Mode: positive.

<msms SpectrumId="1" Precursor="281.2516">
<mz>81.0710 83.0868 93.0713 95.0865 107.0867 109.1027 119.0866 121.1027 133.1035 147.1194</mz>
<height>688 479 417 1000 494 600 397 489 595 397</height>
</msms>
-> Best ion formula, uncertain: C18H33O2+. tR 6.8 min.
Peak assignments: 121.1027: C9H13+ (C9H20O2 lost); 119.0866: C9H11+ (C9H22O2 lost); 109.1027: C8H13+ (C10H20O2 lost); 107.0867: C8H11+ (C10H22O2 lost); 95.0865: C7H11+ (C11H22O2 lost); 93.0713: C7H9+ (C11H24O2 lost); 83.0868: C6H11+ (C12H22O2 lost); 81.0710: C6H9+

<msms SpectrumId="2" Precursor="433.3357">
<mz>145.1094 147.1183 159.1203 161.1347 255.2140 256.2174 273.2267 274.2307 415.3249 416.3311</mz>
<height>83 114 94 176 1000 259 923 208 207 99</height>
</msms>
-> Precursor loses H2O to 415.3249. Fragments with one fitting formula: 147.1183 C11H15+. Candidate ion formulas, none certain: C24H49O4S+ (69% of fragment height). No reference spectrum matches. tR 7.2 min.

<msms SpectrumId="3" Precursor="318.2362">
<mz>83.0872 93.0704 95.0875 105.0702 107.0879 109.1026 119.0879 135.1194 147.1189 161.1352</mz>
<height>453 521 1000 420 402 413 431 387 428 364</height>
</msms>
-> Fragments with one fitting formula: 109.1026 C8H13+, 95.0875 C7H11+, 93.0704 C7H9+, 83.0872 C6H11+. Formula: undetermined. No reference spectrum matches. tR 6.9 min.

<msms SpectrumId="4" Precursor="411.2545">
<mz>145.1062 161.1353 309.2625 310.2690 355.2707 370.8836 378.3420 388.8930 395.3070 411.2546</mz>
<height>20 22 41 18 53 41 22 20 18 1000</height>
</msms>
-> The ion is C24H36NaO4+. A better scan would help confirm this. tR 6.0 min.

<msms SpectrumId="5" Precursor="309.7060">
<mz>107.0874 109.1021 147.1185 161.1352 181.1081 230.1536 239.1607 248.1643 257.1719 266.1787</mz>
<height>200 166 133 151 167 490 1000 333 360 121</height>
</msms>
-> Fragments with one fitting formula: 109.1021 C8H13+, 107.0874 C8H11+. Formula: undetermined. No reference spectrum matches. tR 7.6 min.

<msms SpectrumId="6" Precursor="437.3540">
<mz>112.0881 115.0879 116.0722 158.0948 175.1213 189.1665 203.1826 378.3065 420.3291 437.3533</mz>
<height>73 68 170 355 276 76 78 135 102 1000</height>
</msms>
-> Probably FA 18:2 amide of arginine, C24H44N4O3, as [M+H]+. tR 6.4 min.
Peak assignments: 437.3533: C24H45N4O3+ precursor; 189.1665: C14H21+; 116.0722: C5H10NO2+; 115.0879: C5H11N2O+; 112.0881: C5H10N3+

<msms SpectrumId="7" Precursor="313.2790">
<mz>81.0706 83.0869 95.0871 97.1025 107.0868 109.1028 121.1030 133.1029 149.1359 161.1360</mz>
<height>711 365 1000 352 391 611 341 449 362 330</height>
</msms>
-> Fragments with one fitting formula: 109.1028 C8H13+, 107.0868 C8H11+, 97.1025 C7H13+, 95.0871 C7H11+, 83.0869 C6H11+, 81.0706 C6H9+. Formula: undetermined. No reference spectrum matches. tR 7.8 min.

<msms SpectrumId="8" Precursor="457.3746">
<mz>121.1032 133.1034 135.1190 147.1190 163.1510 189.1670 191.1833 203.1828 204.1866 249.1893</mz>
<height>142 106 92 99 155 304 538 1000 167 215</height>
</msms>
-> Best ion formula, uncertain: C30H49O3+. Another ion of the same compound would help confirm this. Some main peaks are unassigned, so the spectrum may be mixed. tR 7.8 min.

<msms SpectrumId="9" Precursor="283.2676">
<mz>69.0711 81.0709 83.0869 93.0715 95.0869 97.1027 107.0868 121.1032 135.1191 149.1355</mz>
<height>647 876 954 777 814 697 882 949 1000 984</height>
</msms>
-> The ion is C18H35O2+. tR 7.3 min.
Peak assignments: 121.1032: C9H13+ (C9H22O2 lost); 107.0868: C8H11+ (C10H24O2 lost); 97.1027: C7H13+ (C11H22O2 lost); 95.0869: C7H11+ (C11H24O2 lost); 93.0715: C7H9+ (C11H26O2 lost); 83.0869: C6H11+; 81.0709: C6H9+; 69.0711: C5H9+

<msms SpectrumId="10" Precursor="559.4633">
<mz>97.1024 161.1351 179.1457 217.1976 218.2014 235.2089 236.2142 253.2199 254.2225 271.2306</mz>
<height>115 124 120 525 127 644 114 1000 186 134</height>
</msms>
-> Best ion formula, uncertain: C32H63O7+. tR 6.9 min.
Chance of each structure for C32H62O7 [M+H]+: 7% O=C(O)CCCCCCCCC(O)CCCCCCOC(=O)CCCCCCCCC(O)CCCCCCO; 6% O=C(O)CCCCCCCCC(CCCCCCO)OC(=O)CCCCCCCCC(O)CCCCCCO; 87% something else
Peak assignments: 271.2306: C16H31O3+; 253.2199: C16H29O2+; 235.2089: C16H27O+; 217.1976: C16H25+; 97.1024: C7H13+

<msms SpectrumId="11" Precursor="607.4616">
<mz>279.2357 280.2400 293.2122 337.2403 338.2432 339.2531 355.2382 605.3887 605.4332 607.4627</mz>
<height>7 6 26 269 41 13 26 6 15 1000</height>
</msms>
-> Best ion formula, uncertain: C34H64NaO7+. tR 7.4 min.
Peak assignments: 607.4627: C34H64NaO7+ precursor; 337.2403: C20H33O4+

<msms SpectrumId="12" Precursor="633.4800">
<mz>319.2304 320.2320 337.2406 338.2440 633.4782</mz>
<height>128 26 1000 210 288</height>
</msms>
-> Likely formula C36H66O7 ([M+Na]+, ion C36H66NaO7+). tR 7.9 min.
Chance of each structure for C36H66O7 [M+Na]+: 6% CCCCCC=CCC(O)C(O)CCCCCCCC(=O)OC(CCCCCCCC(=O)O)C(O)CC=CCCCCC (in silico); 3% CCCCCC=CCC(O)C(O)CCCCCCCC(=O)OC(CC=CCCCCC)C(O)CCCCCCCC(=O)O (in silico); 3% CCCCCCC(O)CC=CCCCCCCC(O)C(=O)OC(CCCCCCC=CCC(O)CCCCCC)C(=O)O (in silico); 88% something else
Peak assignments: 633.4782: C36H66NaO7+ precursor; 337.2406: C20H33O4+; 319.2304: C20H31O3+

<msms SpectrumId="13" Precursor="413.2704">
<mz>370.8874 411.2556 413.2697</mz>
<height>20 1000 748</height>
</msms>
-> Best ion formula, uncertain: C24H38NaO4+. A better scan would help confirm this. Some main peaks are unassigned, so the spectrum may be mixed. tR 6.0 min.

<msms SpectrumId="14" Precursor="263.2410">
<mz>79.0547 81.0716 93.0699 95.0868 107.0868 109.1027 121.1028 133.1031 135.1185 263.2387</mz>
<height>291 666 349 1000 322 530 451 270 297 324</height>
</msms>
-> Likely formula C18H30O ([M+H]+, ion C18H31O+). tR 6.8 min.
Peak assignments: 263.2387: C18H31O+ precursor; 135.1185: C10H15+ (C8H16O lost); 133.1031: C10H13+ (C8H18O lost); 121.1028: C9H13+ (C9H18O lost); 109.1027: C8H13+ (C10H18O lost); 107.0868: C8H11+ (C10H20O lost); 95.0868: C7H11+ (C11H20O lost); 93.0699: C7H9+ (C11H22O lost); 81.0716: C6H9+ (C12H22O lost); 79.0547: C6H7+ (C12H24O lost)

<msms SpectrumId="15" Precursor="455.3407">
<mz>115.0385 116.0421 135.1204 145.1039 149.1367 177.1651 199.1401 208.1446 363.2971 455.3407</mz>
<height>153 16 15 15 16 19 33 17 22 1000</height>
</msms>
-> Likely formula C24H48O6 ([M+Na]+, ion C24H48NaO6+). A better scan would help confirm this. tR 7.4 min.
Peak assignments: 455.3407: C24H48NaO6+ precursor; 177.1651: C13H21+

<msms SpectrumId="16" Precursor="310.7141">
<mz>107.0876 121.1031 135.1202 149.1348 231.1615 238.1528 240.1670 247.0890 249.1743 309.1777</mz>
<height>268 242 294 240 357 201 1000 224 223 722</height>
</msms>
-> Formula: undetermined. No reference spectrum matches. tR 7.4 min.

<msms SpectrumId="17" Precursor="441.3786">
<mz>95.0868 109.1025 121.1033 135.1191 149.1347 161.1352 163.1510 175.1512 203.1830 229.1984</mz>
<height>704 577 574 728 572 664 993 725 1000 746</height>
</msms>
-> Best ion formula, uncertain: C30H49O2+. A better scan would help confirm this. Some main peaks are unassigned, so the spectrum may be mixed. tR 7.3 min.

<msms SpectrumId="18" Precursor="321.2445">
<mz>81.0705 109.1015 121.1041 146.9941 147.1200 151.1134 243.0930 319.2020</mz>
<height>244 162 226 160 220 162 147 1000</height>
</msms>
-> The ion is C18H34NaO3+. Another ion of the same compound would help confirm this. tR 6.8 min.

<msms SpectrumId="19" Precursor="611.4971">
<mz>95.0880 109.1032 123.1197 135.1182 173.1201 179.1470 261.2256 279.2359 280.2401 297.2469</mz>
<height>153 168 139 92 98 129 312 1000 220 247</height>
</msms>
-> Best ion formula, uncertain: C36H67O7+. Another ion of the same compound would help confirm this. tR 7.9 min.

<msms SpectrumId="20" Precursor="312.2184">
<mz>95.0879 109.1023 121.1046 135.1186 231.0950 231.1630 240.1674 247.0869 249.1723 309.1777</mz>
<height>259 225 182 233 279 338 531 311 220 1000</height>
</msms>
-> Best ion formula, uncertain: C17H30NO4+. This spectrum alone may not be enough to confirm it. Some main peaks are unassigned, so the spectrum may be mixed. tR 7.4 min.

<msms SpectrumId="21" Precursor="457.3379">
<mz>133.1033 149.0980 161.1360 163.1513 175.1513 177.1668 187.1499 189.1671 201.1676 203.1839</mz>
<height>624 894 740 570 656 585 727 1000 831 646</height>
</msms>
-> The ion is C29H45O4+. A better scan would help confirm this. Some main peaks are unassigned, so the spectrum may be mixed. tR 6.8 min.

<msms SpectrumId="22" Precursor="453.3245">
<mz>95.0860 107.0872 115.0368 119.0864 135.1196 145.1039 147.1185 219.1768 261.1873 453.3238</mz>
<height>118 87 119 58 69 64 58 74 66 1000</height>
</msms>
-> Best ion formula, uncertain: C24H46NaO6+. A better scan would help confirm this. tR 7.0 min.
Peak assignments: 453.3238: C24H46NaO6+ precursor; 219.1768: C15H23O+; 147.1185: C11H15+; 119.0864: C9H11+; 115.0368: C3H8NaO3+; 107.0872: C8H11+; 95.0860: C7H11+

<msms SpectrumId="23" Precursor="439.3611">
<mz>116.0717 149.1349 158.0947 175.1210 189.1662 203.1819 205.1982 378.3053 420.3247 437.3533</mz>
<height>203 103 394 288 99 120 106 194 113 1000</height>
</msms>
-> The ion is C30H47O2+. A better scan would help confirm this. Some main peaks are unassigned, so the spectrum may be mixed. tR 6.4 min.

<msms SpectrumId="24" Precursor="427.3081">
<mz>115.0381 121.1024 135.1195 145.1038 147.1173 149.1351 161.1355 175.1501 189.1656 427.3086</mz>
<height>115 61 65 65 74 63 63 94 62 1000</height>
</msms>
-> Best ion formula, uncertain: C24H43O6+. This spectrum alone may not be enough to confirm it. tR 6.8 min.
Peak assignments: 427.3086: C24H43O6+ precursor; 189.1656: C14H21+; 175.1501: C13H19+; 147.1173: C11H15+; 121.1024: C9H13+

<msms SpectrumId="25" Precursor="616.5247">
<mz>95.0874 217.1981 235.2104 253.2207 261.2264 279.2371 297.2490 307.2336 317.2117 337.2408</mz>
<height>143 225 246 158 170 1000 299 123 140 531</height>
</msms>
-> Best ion formula, uncertain: C35H70NO7+. tR 8.3 min.
Peak assignments: 337.2408: C20H33O4+; 317.2117: C20H29O3+; 217.1981: C16H25+; 95.0874: C7H11+

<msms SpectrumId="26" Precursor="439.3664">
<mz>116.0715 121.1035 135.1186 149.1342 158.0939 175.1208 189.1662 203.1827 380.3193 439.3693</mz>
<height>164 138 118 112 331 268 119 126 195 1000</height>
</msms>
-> Probably FA 18:1 amide of arginine, C24H46N4O3, as [M+H]+. tR 6.7 min.
Peak assignments: 439.3693: C24H47N4O3+ precursor; 380.3193: C23H42NO3+ (CH5N3 lost); 189.1662: C14H21+; 175.1208: C6H15N4O2+; 158.0939: C6H12N3O2+; 149.1342: C11H17+; 135.1186: C10H15+; 116.0715: C5H10NO2+

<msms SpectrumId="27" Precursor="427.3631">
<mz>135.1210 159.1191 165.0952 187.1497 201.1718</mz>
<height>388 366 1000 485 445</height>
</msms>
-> Best ion formula, uncertain: C29H47O2+. A better scan would help confirm this. tR 8.4 min.

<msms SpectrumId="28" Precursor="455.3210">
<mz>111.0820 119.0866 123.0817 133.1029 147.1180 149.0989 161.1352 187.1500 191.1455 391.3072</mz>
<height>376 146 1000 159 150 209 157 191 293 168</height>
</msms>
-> Likely formula C29H42O4 ([M+H]+, ion C29H43O4+). tR 6.5 min.
Peak assignments: 191.1455: C13H19O+; 187.1500: C14H19+; 147.1180: C11H15+; 133.1029: C10H13+; 123.0817: C8H11O+; 119.0866: C9H11+; 111.0820: C7H11O+

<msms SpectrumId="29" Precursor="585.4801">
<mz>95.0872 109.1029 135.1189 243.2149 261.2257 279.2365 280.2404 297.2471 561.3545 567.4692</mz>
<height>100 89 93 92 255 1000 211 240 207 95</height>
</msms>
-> Best ion formula, uncertain: C34H65O7+. A better scan would help confirm this. Some main peaks are unassigned, so the spectrum may be mixed. tR 7.4 min.

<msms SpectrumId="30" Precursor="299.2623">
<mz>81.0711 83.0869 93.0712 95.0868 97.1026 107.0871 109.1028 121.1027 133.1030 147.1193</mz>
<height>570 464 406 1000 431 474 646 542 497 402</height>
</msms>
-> Tentatively the lipid FA 18:1;O (C18H34O3, [M+H]+). tR 6.8 min.
Peak assignments: 133.1030: C10H13+ (C8H22O3 lost); 121.1027: C9H13+ (C9H22O3 lost); 109.1028: C8H13+ (C10H22O3 lost); 107.0871: C8H11+ (C10H24O3 lost); 97.1026: C7H13+; 95.0868: C7H11+; 93.0712: C7H9+; 83.0869: C6H11+; 81.0711: C6H9+

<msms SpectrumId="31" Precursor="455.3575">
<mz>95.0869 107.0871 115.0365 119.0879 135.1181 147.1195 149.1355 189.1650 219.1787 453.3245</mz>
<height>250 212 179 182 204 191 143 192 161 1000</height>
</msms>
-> The ion is C30H47O3+. Some main peaks are unassigned, so the spectrum may be mixed. tR 7.1 min.

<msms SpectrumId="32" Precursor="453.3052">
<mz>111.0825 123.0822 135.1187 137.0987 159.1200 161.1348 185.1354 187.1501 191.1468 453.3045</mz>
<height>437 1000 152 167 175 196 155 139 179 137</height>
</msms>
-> Likely formula C29H40O4 ([M+H]+, ion C29H41O4+). tR 6.6 min.
Peak assignments: 453.3045: C29H41O4+ precursor; 187.1501: C14H19+; 161.1348: C12H17+; 135.1187: C10H15+; 123.0822: C8H11O+; 111.0825: C7H11O+

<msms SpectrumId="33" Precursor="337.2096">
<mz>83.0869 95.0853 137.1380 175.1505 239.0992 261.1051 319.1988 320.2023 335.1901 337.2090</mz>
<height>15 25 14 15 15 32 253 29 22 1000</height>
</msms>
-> Precursor loses H2O to 319.1988. Fragments with one fitting formula: 83.0869 C6H11+. Formula: undetermined. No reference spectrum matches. tR 6.9 min.

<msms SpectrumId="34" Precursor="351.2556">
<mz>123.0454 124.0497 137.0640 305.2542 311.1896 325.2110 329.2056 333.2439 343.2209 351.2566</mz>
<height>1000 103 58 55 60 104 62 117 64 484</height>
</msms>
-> Best ion formula, uncertain: C19H36NaO4+. Another ion of the same compound would help confirm this. tR 6.7 min.
Peak assignments: 351.2566: C19H36NaO4+ precursor; 333.2439: C19H34NaO3+ (H2O lost); 123.0454: C7H7O2+

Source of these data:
Organism or sample type: Mus musculus
Acquired on: maXis
Preparation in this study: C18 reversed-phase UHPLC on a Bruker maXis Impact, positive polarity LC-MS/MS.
Study design: Mouse samples analysed by C18 reversed-phase LC-MS/MS in 96-well plate format as part of a SEED project.
Sample: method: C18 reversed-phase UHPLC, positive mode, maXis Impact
Title: SEED - select analysis files
